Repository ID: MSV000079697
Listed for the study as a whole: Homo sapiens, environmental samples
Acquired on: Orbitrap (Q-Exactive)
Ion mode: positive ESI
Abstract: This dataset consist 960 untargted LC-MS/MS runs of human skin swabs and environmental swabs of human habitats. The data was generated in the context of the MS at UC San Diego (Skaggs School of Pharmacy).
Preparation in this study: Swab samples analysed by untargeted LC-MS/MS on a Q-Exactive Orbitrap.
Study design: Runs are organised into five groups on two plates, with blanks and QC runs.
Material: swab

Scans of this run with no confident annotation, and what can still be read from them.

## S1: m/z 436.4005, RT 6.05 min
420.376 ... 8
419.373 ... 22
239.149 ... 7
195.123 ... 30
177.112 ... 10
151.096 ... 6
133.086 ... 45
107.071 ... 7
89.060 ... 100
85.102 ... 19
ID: C24H54NO5+; most likely C24H50O5 as [M+NH4]+. No structure assigned.
Chance of each structure for C24H50O5 [M+NH4]+: 2-[2-[2-(2-hexadecoxyethoxy)ethoxy]ethoxy]ethanol, CCCCCCCCCCCCCCCCOCCOCCOCCOCCO (0.50); not listed (0.50)
Fragment ions: 85.102 C6H13+; 107.071 C4H11O3+; 151.096 C6H15O4+; 195.123 C8H19O5+; 419.373 C24H51O5+ loss of NH3

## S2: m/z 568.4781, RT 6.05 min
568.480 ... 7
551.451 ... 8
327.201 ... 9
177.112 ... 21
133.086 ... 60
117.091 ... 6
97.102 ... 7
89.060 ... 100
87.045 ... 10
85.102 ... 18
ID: Tentatively CCCCCCCCCCCCCCCCOCCOCCOCCOCCOCCOCCOCCO or a related isomer (C30H62O8, [M+NH4]+). Class: Organooxygen compounds.
Chance of each structure for C30H62O8 [M+NH4]+: CCCCCCCCCCCCCCCCOCCOCCOCCOCCOCCOCCOCCO (0.69); not listed (0.31)
Fragment ions: 85.102 C6H13+; 87.045 C4H7O2+; 97.102 C7H13+; 117.091 C6H13O2+; 327.201 C14H31O8+; 551.451 C30H63O8+ loss of NH3; 568.480 precursor

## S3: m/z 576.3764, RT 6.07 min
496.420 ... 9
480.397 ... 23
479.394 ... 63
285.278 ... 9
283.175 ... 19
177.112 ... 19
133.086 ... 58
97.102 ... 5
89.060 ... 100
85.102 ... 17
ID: Tentatively CCCCCCCCCCCCCCOCCOCCOCCOCCOCCOCCOS(=O)(=O)O or a related isomer (C26H54O10S, [M+NH4]+). Class: Organic sulfuric acids and derivatives.
Chance of each structure for C26H54O10S [M+NH4]+: CCCCCCCCCCCCCCOCCOCCOCCOCCOCCOCCOS(=O)(=O)O (0.54); not listed (0.46)
Fragment ions: 85.102 C6H13+; 89.060 C4H9O2+; 97.102 C7H13+; 177.112 C8H17O4+; 283.175 C12H27O7+; 285.278 C18H37O2+; 479.394 C26H55O7+ loss of H3NO3S

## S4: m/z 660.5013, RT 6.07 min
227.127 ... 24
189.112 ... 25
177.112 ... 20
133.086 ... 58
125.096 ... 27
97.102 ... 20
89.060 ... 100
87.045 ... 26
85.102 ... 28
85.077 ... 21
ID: Tentative composition C34H71NNaO9+. This ion alone may not settle the call.
Fragment ions: 85.102 C6H13+; 87.045 C4H7O2+; 97.102 C7H13+; 125.096 C8H13O+; 189.112 C9H17O4+; 227.127 C12H19O4+

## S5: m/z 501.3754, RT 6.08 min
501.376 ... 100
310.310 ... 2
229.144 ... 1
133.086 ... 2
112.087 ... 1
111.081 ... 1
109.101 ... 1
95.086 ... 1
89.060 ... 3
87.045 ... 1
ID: C26H54NaO7+; most likely C26H54O7 as [M+Na]+. No structure assigned. This ion alone may not settle the call.
Fragment ions: 87.045 C4H7O2+; 95.086 C7H11+; 109.101 C8H13+; 111.081 C7H11O+; 229.144 C12H21O4+; 501.376 precursor

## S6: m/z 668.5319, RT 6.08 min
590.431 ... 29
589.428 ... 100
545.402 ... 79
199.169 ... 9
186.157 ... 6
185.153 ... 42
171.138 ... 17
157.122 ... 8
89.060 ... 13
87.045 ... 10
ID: Tentative composition C35H74NO10+. A better scan would help confirm this. Much of the strong signal is not assigned to this ion.

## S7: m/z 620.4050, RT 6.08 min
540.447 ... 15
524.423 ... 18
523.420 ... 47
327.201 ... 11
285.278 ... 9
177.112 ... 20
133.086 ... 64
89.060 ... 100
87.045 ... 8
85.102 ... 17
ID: Likely CCCCCCCCCCCCCCOCCOCCOCCOCCOCCOCCOCCOS(=O)(=O)O or a close isomer (C28H58O11S, [M+NH4]+). Class: Organic sulfuric acids and derivatives.
Chance of each structure for C28H58O11S [M+NH4]+: CCCCCCCCCCCCCCOCCOCCOCCOCCOCCOCCOCCOS(=O)(=O)O (0.71); not listed (0.29)
Fragment ions: 85.102 C6H13+; 87.045 C4H7O2+; 89.060 C4H9O2+; 177.112 C8H17O4+; 285.278 C18H37O2+; 523.420 C28H59O8+ loss of H3NO3S

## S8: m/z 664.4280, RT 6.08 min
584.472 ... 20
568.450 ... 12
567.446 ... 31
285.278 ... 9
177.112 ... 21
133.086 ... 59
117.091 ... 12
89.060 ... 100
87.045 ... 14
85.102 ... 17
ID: Tentatively CCCCCCCCCCCCCCOCCOCCOCCOCCOCCOCCOCCOCCOS(=O)(=O)O or a related isomer (C30H62O12S, [M+NH4]+). Class: Organic sulfuric acids and derivatives.
Chance of each structure for C30H62O12S [M+NH4]+: CCCCCCCCCCCCCCOCCOCCOCCOCCOCCOCCOCCOCCOS(=O)(=O)O (0.68); not listed (0.32)
Fragment ions: 85.102 C6H13+; 87.045 C4H7O2+; 89.060 C4H9O2+; 117.091 C6H13O2+; 177.112 C8H17O4+; 285.278 C18H37O2+; 567.446 C30H63O9+ loss of H3NO3S

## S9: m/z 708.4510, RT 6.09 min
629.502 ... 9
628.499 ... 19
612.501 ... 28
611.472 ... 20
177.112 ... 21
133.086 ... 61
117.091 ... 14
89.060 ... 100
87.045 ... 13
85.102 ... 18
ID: C32H70NO13S+; most likely C32H66O13S as [M+NH4]+. No structure assigned. Class: Organic sulfuric acids and derivatives.
Chance of each structure for C32H66O13S [M+NH4]+: CCCCCCCCCCCCCCOCCOCCOCCOCCOCCOCCOCCOCCOCCOS(=O)(=O)O (0.50); not listed (0.50)
Fragment ions: 85.102 C6H13+; 87.045 C4H7O2+; 89.060 C4H9O2+; 117.091 C6H13O2+; 177.112 C8H17O4+; 611.472 C32H67O10+ loss of H3NO3S

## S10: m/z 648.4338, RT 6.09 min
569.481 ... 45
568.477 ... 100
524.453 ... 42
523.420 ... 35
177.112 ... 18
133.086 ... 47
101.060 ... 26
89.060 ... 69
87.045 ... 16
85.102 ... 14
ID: Precursor loses SO3 to 568.477. Fragments with one fitting formula: 101.060 C5H9O2+, 89.060 C4H9O2+, 87.045 C4H7O2+, 85.102 C6H13+. Possible markers: 89.060 (polyethylene glycol unit).

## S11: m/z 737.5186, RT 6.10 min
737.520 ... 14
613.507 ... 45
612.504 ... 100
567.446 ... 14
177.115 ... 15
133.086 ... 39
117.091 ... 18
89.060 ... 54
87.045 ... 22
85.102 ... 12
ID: Fragments with one fitting formula: 89.060 C4H9O2+, 87.045 C4H7O2+, 85.102 C6H13+. Possible markers: 89.060 (polyethylene glycol unit).

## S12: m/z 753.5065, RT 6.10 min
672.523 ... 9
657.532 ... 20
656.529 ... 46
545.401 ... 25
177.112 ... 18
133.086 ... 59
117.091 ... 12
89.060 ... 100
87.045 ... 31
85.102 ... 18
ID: Fragments with one fitting formula: 117.091 C6H13O2+, 89.060 C4H9O2+, 87.045 C4H7O2+, 85.102 C6H13+. Possible markers: 89.060 (polyethylene glycol unit).

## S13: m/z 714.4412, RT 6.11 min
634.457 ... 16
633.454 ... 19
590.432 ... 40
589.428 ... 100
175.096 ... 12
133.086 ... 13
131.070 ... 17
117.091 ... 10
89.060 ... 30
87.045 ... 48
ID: Fragments with one fitting formula: 89.060 C4H9O2+, 87.045 C4H7O2+. Possible markers: 89.060 (polyethylene glycol unit).

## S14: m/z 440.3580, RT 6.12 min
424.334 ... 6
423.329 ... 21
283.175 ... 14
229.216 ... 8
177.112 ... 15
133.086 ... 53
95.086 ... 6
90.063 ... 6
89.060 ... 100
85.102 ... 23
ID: Tentatively CCCCCCCCCCOCCOCCOCCOCCOCCOCCO or a related isomer (C22H46O7, [M+NH4]+). Class: Organooxygen compounds.
Chance of each structure for C22H46O7 [M+NH4]+: CCCCCCCCCCOCCOCCOCCOCCOCCOCCO (0.27); CC(C)CCCCCCCOCCOCCOCCOCCOCCOCCO (0.06); not listed (0.67)
Fragment ions: 85.102 C6H13+; 89.060 C4H9O2+; 95.086 C7H11+; 177.112 C8H17O4+; 229.216 C14H29O2+; 283.175 C12H27O7+ loss of C10H23N

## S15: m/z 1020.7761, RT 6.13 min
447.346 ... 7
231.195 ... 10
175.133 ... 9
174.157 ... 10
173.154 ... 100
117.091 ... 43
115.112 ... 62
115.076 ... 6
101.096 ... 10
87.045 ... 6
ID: Tentative composition C52H110NO17+.
Chance of each structure for C52H106O17 [M+NH4]+: CCCCOCC(C)OCC(C)OCC(C)OCC(C)OCC(C)OCC(C)OCC(C)OCC(C)OCC(C)OCC(C)OCC(C)OCC(C)OCC(C)OCC(C)OCC(C)OCC(C)O (0.48); not listed (0.52)
Fragment ions: 87.045 C4H7O2+; 101.096 C6H13O+; 115.076 C6H11O2+; 115.112 C7H15O+; 117.091 C6H13O2+; 173.154 C10H21O2+; 175.133 C9H19O3+; 231.195 C13H27O3+; 447.346 C28H47O4+

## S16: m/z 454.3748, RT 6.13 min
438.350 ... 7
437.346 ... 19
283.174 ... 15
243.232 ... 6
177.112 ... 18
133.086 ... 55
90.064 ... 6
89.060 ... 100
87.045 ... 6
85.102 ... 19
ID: Tentatively CCCCCCCCCCCOCCOCCOCCOCCOCCOCCO or a related isomer (C23H48O7, [M+NH4]+). Class: Organooxygen compounds.
Chance of each structure for C23H48O7 [M+NH4]+: CCCCCCCCCCCOCCOCCOCCOCCOCCOCCO (0.66); not listed (0.34)
Fragment ions: 85.102 C6H13+; 87.045 C4H7O2+; 89.060 C4H9O2+; 177.112 C8H17O4+; 243.232 C15H31O2+; 283.174 C12H27O7+ loss of C11H25N; 437.346 C23H49O7+ loss of NH3

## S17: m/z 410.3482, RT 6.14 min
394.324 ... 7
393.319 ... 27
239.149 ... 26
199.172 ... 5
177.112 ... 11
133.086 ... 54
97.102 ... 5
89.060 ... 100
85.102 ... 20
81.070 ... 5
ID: Tentatively 2-[2-[2-[2-(2-undecoxyethoxy)ethoxy]ethoxy]ethoxy]ethanol, CCCCCCCCCCCOCCOCCOCCOCCOCCO or a related isomer (C21H44O6, [M+NH4]+). Class: Organooxygen compounds.
Chance of each structure for C21H44O6 [M+NH4]+: 2-[2-[2-[2-(2-undecoxyethoxy)ethoxy]ethoxy]ethoxy]ethanol, CCCCCCCCCCCOCCOCCOCCOCCOCCO (0.65); CC(C)CCCCCCCCOCCOCCOCCOCCOCCO (0.05); not listed (0.30)
Fragment ions: 81.070 C6H9+; 85.102 C6H13+; 97.102 C7H13+; 239.149 C10H23O6+ loss of C11H25N; 393.319 C21H45O6+ loss of NH3

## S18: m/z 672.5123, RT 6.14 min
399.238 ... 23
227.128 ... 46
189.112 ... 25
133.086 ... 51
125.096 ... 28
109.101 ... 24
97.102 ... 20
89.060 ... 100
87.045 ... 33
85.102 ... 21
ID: Fragments with one fitting formula: 109.101 C8H13+, 97.102 C7H13+, 89.060 C4H9O2+, 87.045 C4H7O2+, 85.102 C6H13+. Possible markers: 89.060 (polyethylene glycol unit).

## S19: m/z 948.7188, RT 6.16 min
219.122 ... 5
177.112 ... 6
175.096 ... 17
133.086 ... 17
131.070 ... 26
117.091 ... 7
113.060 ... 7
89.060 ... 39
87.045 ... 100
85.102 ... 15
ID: C48H102NO16+; most likely C48H98O16 as [M+NH4]+. No structure assigned.
Chance of each structure for C48H98O16 [M+NH4]+: CCCCCCCCCCCCCCCCCCOCCOCCOCCOCCOCCOCCOCCOCCOCCOCCOCCOCCOCCOCCOCCO (0.48); not listed (0.52)
Fragment ions: 85.102 C6H13+; 87.045 C4H7O2+; 89.060 C4H9O2+; 113.060 C6H9O2+; 117.091 C6H13O2+; 131.070 C6H11O3+; 175.096 C8H15O4+; 177.112 C8H17O4+; 219.122 C10H19O5+

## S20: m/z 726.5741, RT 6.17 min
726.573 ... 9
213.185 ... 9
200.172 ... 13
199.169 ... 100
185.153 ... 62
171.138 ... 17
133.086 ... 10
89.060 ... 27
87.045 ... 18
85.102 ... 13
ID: Tentatively CCCCCCCCCCOCCOCCOCCOCCOCCOCCOCCOCCOCCOC(=O)CCCCCCCCC or a related isomer (C38H76O11, [M+NH4]+).
Chance of each structure for C38H76O11 [M+NH4]+: CCCCCCCCCCOCCOCCOCCOCCOCCOCCOCCOCCOCCOC(=O)CCCCCCCCC (0.61); not listed (0.39)
Fragment ions: 85.102 C6H13+; 87.045 C4H7O2+; 171.138 C10H19O2+; 185.153 C11H21O2+; 199.169 C12H23O2+; 213.185 C13H25O2+; 726.573 precursor

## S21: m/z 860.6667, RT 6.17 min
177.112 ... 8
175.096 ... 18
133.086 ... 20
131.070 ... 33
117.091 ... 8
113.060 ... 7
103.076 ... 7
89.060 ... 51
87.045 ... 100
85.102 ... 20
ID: Tentative composition C44H94NO14+. A better scan would help confirm this.
Fragment ions: 85.102 C6H13+; 87.045 C4H7O2+; 89.060 C4H9O2+; 103.076 C5H11O2+; 113.060 C6H9O2+; 117.091 C6H13O2+; 131.070 C6H11O3+; 175.096 C8H15O4+; 177.112 C8H17O4+

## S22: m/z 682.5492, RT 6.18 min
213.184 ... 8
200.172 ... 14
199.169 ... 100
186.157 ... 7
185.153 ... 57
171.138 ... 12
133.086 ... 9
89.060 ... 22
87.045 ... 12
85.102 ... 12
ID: Fragments with one fitting formula: 89.060 C4H9O2+, 87.045 C4H7O2+, 85.102 C6H13+. Possible markers: 89.060 (polyethylene glycol unit).

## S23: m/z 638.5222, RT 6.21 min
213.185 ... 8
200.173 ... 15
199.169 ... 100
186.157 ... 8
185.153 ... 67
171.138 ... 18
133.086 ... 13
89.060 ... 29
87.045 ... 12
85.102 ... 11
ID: Tentative composition C34H72NO9+. A better scan would help confirm this.
Chance of each structure for C34H68O9 [M+NH4]+: CCCCCCCCCCCCCCCCCC(=O)OCCOCCOCCOCCOCCOCCOCCOCC (0.39); CCCCCCCCC=CCCCCCCCCOCCOCCOCCOCCOCCOCCOCCOCCO (0.04); not listed (0.57)
Fragment ions: 85.102 C6H13+; 87.045 C4H7O2+; 171.138 C10H19O2+; 185.153 C11H21O2+; 199.169 C12H23O2+; 213.185 C13H25O2+

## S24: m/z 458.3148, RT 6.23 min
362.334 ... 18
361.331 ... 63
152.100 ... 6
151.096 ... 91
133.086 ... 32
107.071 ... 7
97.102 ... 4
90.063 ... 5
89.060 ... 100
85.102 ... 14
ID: Likely 2-[2-(2-pentadecoxyethoxy)ethoxy]ethyl hydrogen sulfate, CCCCCCCCCCCCCCCOCCOCCOCCOS(=O)(=O)O or a close isomer (C21H44O7S, [M+NH4]+). Class: Organic sulfuric acids and derivatives.
Chance of each structure for C21H44O7S [M+NH4]+: 2-[2-(2-pentadecoxyethoxy)ethoxy]ethyl hydrogen sulfate, CCCCCCCCCCCCCCCOCCOCCOCCOS(=O)(=O)O (0.71); not listed (0.29)
Fragment ions: 85.102 C6H13+; 89.060 C4H9O2+; 107.071 C4H11O3+; 151.096 C6H15O4+; 361.331 C21H45O4+ loss of H3NO3S

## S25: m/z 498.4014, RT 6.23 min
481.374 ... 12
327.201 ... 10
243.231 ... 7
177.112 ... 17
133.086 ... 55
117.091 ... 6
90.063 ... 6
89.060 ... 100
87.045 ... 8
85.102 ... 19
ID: Tentatively CCCCCCCCCCCOCCOCCOCCOCCOCCOCCOCCO or a related isomer (C25H52O8, [M+NH4]+). Class: Organooxygen compounds.
Chance of each structure for C25H52O8 [M+NH4]+: CCCCCCCCCCCOCCOCCOCCOCCOCCOCCOCCO (0.56); not listed (0.44)
Fragment ions: 85.102 C6H13+; 87.045 C4H7O2+; 89.060 C4H9O2+; 117.091 C6H13O2+; 177.112 C8H17O4+; 243.231 C15H31O2+; 327.201 C14H31O8+ loss of C11H25N; 481.374 C25H53O8+ loss of NH3

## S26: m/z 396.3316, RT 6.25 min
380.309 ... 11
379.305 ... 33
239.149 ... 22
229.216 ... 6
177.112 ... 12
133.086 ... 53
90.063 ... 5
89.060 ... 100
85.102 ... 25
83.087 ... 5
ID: Tentatively 2-[2-[2-[2-(2-decoxyethoxy)ethoxy]ethoxy]ethoxy]ethanol, CCCCCCCCCCOCCOCCOCCOCCOCCO or a related isomer (C20H42O6, [M+NH4]+). Class: Organooxygen compounds.
Chance of each structure for C20H42O6 [M+NH4]+: 2-[2-[2-[2-(2-decoxyethoxy)ethoxy]ethoxy]ethoxy]ethanol, CCCCCCCCCCOCCOCCOCCOCCOCCO (0.32); CCCCC(C)CCCCOCCOCCOCCOCCOCCO (0.06); CCCCCCC(C)CCOCCOCCOCCOCCOCCO (0.05); CC(C)CCCCCCCOCCOCCOCCOCCOCCO (0.04); CCCCCC(C)CCCOCCOCCOCCOCCOCCO (0.04); not listed (0.49)
Fragment ions: 85.102 C6H13+; 89.060 C4H9O2+; 177.112 C8H17O4+; 239.149 C10H23O6+ loss of C10H23N; 379.305 C20H43O6+ loss of NH3

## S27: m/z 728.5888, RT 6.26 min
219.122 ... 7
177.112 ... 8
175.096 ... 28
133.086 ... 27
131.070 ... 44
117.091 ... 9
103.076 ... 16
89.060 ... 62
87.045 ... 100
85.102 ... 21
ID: C38H82NO11+; most likely C38H78O11 as [M+NH4]+. No structure assigned. Class: Organooxygen compounds. A better scan would help confirm this.
Chance of each structure for C38H78O11 [M+NH4]+: CCCCCCCCOC(C)COC(C)COC(C)COC(C)COC(C)COC(C)COC(C)COC(C)COC(C)COC(C)CO (0.11); CCCCCCCCOCC(C)OCC(C)OCC(C)OCC(C)OCC(C)OCC(C)OCC(C)OCC(C)OCC(C)OCC(C)O (in silico) (0.09); not listed (0.80)
Fragment ions: 85.102 C6H13+; 87.045 C4H7O2+; 103.076 C5H11O2+; 117.091 C6H13O2+; 131.070 C6H11O3+; 175.096 C8H15O4+; 219.122 C10H19O5+

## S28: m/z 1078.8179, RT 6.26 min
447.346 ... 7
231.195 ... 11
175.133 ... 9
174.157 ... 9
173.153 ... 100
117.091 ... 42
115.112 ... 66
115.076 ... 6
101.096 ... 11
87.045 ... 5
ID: Fragments with one fitting formula: 115.112 C7H15O+, 115.076 C6H11O2+, 101.096 C6H13O+.

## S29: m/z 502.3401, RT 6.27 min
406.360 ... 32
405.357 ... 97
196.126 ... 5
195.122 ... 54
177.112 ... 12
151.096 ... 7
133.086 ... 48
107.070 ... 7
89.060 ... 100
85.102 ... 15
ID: Tentatively CCCCCCCCCCCCCCCOCCOCCOCCOCCOS(=O)(=O)O or a related isomer (C23H48O8S, [M+NH4]+). Class: Organic sulfuric acids and derivatives.
Chance of each structure for C23H48O8S [M+NH4]+: CCCCCCCCCCCCCCCOCCOCCOCCOCCOS(=O)(=O)O (0.65); not listed (0.35)
Fragment ions: 85.102 C6H13+; 89.060 C4H9O2+; 107.070 C4H11O3+; 151.096 C6H15O4+; 177.112 C8H17O4+; 195.122 C8H19O5+; 405.357 C23H49O5+ loss of H3NO3S

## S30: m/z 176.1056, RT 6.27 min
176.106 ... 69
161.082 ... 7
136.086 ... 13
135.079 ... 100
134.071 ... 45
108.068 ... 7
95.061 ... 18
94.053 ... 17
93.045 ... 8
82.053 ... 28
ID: Tentative composition C11H14NO+. A better scan would help confirm this.

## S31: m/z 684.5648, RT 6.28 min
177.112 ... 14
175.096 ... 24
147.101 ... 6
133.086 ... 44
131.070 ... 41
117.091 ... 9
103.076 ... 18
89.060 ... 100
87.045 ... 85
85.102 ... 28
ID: Tentative composition C36H78NO10+. A better scan would help confirm this.
Chance of each structure for C36H74O10 [M+NH4]+: CCCCCCCCCCCCCCCCCCOCCOCCOCCOCCOCCOCCOCCOCCOCCO (0.25); not listed (0.75)
Fragment ions: 85.102 C6H13+; 87.045 C4H7O2+; 103.076 C5H11O2+; 117.091 C6H13O2+; 131.070 C6H11O3+; 147.101 C7H15O3+; 175.096 C8H15O4+

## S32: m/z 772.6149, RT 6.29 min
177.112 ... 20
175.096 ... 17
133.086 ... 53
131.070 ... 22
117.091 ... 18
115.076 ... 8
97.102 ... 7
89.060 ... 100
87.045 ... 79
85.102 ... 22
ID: Tentatively CCCCCCCCCCCCCCCCCCOCCOCCOCCOCCOCCOCCOCCOCCOCCOCCOCCO or a related isomer (C40H82O12, [M+NH4]+). Class: Organooxygen compounds. A better scan would help confirm this.
Fragment ions: 85.102 C6H13+; 87.045 C4H7O2+; 89.060 C4H9O2+; 97.102 C7H13+; 115.076 C6H11O2+; 117.091 C6H13O2+; 131.070 C6H11O3+; 175.096 C8H15O4+; 177.112 C8H17O4+

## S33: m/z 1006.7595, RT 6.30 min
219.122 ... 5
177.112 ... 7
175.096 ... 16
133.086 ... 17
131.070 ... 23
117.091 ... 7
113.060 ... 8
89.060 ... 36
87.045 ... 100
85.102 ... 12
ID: Fragments with one fitting formula: 113.060 C6H9O2+, 89.060 C4H9O2+, 87.045 C4H7O2+, 85.102 C6H13+. Possible markers: 89.060 (polyethylene glycol unit).

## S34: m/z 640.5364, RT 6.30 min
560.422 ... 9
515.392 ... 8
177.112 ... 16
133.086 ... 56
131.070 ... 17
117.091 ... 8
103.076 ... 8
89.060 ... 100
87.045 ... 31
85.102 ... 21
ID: Tentatively CCCCCCCCCCCCCCCCCCOCCOCCOCCOCCOCCOCCOCCOCCO or a related isomer (C34H70O9, [M+NH4]+). Class: Organooxygen compounds.
Chance of each structure for C34H70O9 [M+NH4]+: CCCCCCCCCCCCCCCCCCOCCOCCOCCOCCOCCOCCOCCOCCO (0.61); not listed (0.39)
Fragment ions: 85.102 C6H13+; 87.045 C4H7O2+; 103.076 C5H11O2+; 117.091 C6H13O2+; 131.070 C6H11O3+
